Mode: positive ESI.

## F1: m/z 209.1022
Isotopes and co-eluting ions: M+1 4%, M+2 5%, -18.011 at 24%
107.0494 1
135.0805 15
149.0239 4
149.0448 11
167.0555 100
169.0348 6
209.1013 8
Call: Neutral losses: C3H6 to 167.0555. Assigned ions: 167.0555 C5H11O6+, 149.0448 C5H9O5+. Ion formula probably C8H17O6+. Elutes at 2.1 min.
Structure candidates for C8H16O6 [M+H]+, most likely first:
- propan-2-yl (2S,3R,4R)-2,3,4,5-tetrahydroxypentanoate, CC(C)OC(=O)C(O)C(O)C(O)CO 0.19
- not listed 0.81

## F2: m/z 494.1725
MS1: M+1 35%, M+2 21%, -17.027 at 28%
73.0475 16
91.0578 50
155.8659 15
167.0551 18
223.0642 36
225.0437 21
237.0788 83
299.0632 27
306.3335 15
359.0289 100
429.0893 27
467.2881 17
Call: Likely siloxane background ion. Elutes at 2.1 min.

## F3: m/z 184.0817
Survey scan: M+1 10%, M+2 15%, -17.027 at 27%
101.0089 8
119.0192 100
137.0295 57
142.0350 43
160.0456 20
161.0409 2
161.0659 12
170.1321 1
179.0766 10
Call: Reads as magnesium adduct ion (MgC7H14NO3+). Elutes at 2.1 min.

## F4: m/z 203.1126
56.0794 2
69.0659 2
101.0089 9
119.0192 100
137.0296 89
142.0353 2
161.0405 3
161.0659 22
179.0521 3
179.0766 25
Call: Reads as magnesium adduct ion (MgC8H19O4+). Elutes at 2.1 min.

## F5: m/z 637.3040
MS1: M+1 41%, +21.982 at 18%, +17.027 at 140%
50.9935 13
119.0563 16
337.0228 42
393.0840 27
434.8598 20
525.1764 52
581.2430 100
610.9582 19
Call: Neutral losses: C4H8 to 581.2430. Ion formula probably C23H46N6NaO13+. A better scan would help confirm this. Elutes at 2.1 min.

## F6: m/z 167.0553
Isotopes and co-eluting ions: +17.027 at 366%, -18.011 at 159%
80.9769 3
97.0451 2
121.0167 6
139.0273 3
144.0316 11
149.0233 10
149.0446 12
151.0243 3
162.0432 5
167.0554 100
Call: Neutral losses: H2O to 149.0446. Main product ions: 151.0243 C4H7O6+, 149.0446 C5H9O5+. Tentatively Xylonic acid, O=C(O)C(O)C(O)C(O)CO (C5H10O6, [M+H]+). Elutes at 2.1 min.

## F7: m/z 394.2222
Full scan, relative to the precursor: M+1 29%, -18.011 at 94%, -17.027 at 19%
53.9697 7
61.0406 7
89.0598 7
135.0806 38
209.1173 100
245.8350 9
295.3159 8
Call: Fragments: 209.1173 C12H17O3+, 135.0806 C9H11O+. [M+NH4]+ of C21H28O6; probably Bisphenol A bis(2,3-dihydroxypropyl) ether, CC(C)(c1ccc(OCC(O)CO)cc1)c1ccc(OCC(O)CO)cc1 or a near isomer. Elutes at 2.1 min.
Structure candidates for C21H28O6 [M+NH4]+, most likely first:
- Bisphenol A bis(2,3-dihydroxypropyl) ether, CC(C)(c1ccc(OCC(O)CO)cc1)c1ccc(OCC(O)CO)cc1 0.46
- not listed 0.54

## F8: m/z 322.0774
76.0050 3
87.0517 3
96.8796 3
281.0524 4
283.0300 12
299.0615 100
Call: Likely siloxane background ion. Elutes at 2.1 min.

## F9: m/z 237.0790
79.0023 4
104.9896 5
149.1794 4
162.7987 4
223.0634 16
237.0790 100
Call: Likely siloxane background ion. A better scan would help confirm this. Elutes at 2.1 min.

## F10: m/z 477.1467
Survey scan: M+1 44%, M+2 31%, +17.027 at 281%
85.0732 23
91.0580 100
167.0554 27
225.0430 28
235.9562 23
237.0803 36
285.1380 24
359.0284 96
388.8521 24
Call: Likely siloxane background ion. Elutes at 2.1 min.

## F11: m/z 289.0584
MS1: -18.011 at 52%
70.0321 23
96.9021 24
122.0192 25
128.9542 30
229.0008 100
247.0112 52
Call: Neutral losses: C3H6 to 247.0112. Ion formula probably C11H14ClN2O5+. A better scan would help confirm this. Elutes at 2.1 min.

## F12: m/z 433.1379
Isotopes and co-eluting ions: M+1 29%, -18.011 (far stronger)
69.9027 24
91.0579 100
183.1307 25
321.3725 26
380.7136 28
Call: Ranked ion formulas (unconfirmed): C25H22FN2O2S+ (score 0.57, explains 50%). If right, neutral C25H21FN2O2S, [M+H]+. Elutes at 2.1 min.

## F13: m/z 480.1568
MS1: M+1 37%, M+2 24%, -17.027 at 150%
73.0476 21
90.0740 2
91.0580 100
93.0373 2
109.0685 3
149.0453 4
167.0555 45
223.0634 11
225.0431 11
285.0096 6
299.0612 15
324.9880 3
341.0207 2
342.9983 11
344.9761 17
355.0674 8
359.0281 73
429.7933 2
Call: Likely siloxane background ion. Elutes at 2.1 min.

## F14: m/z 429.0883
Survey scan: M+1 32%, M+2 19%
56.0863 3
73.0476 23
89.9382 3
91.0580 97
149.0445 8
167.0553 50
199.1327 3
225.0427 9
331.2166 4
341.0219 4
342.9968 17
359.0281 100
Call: Likely siloxane background ion. Elutes at 2.1 min.

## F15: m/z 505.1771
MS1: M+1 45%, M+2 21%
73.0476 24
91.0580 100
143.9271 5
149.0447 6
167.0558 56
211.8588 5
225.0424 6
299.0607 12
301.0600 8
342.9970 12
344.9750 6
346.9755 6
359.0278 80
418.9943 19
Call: Likely siloxane background ion. Elutes at 2.1 min.

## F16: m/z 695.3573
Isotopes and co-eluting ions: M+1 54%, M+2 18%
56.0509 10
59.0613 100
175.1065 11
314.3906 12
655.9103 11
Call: Ion formula probably C35H57N2O8P2+. Another ion of the same compound would help confirm this. Elutes at 2.1 min.

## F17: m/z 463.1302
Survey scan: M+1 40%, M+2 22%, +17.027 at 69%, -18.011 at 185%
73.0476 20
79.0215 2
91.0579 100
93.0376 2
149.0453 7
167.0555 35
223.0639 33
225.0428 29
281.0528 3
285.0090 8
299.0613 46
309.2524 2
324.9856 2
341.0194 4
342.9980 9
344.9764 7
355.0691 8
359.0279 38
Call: Peaks explained: 355.0691 C19H10F3N2O2+, 91.0579 C4H11S+. Ion formula probably C23H22F3N2O3S+. Elutes at 2.1 min.

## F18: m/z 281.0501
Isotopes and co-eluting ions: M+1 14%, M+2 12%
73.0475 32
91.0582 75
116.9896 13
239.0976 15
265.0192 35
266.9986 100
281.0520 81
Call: Likely siloxane background ion. Elutes at 2.2 min.

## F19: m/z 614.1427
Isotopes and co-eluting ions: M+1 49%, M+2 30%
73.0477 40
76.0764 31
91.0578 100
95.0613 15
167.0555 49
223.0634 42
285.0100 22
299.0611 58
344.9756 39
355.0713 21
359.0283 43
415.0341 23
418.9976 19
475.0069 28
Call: Likely siloxane background ion. Elutes at 2.2 min.

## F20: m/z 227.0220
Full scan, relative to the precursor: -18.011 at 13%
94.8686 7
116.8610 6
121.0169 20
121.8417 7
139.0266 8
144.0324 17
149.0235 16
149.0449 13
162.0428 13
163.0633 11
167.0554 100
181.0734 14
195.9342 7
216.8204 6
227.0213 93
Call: Likely siloxane background ion. Elutes at 2.2 min.

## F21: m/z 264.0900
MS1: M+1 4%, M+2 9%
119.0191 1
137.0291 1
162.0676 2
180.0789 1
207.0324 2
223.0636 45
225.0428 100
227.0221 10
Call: Likely siloxane background ion. Elutes at 2.2 min.

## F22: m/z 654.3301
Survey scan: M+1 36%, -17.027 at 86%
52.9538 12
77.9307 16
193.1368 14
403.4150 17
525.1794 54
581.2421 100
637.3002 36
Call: Ion formula probably C23H49N7NaO13+. Another ion of the same compound would help confirm this. Elutes at 2.2 min.

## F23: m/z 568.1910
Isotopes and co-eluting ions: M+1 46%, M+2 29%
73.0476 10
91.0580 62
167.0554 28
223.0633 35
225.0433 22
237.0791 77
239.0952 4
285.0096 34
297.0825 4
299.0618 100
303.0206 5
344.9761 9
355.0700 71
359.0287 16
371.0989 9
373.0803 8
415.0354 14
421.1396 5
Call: Likely siloxane background ion. Elutes at 2.2 min.

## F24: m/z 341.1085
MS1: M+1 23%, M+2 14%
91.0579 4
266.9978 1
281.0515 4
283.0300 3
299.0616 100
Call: Likely siloxane background ion. Elutes at 2.2 min.

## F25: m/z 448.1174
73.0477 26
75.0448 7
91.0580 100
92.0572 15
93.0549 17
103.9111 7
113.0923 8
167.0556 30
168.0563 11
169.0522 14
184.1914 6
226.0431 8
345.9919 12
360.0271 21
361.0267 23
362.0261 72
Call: Likely metal adduct ion. Elutes at 2.2 min.

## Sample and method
Organism: Homo sapiens
MS platform: Thermo Scientific Q Exactive Orbitrap
This injection: time: 1 month after transplantation; material: cerebrospinal fluid; treatment: intracerebroventricular transplantation of allogeneic neural stem cells; clinical group: secondary progressive multiple sclerosis; method: lipidomics positive mode; time group: FU1
Title: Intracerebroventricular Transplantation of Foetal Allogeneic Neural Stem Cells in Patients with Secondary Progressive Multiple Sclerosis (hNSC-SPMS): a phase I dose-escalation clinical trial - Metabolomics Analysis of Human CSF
